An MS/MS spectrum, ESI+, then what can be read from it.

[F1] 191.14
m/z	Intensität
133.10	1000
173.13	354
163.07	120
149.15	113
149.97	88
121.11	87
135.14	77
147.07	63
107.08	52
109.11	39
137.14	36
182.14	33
Best ion formula, uncertain: C13H19O+. This spectrum alone may not be enough to confirm it. Observed at 30.8 min. Energy setting: 35.

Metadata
Listed for the study as a whole: Medicago truncatula, blank sample
Instrument: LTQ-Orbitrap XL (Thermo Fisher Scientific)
Sample: cultivar: Jemalong A17; organism: Medicago truncatula; treatment: Unlabeled; tissue: shoot
Project: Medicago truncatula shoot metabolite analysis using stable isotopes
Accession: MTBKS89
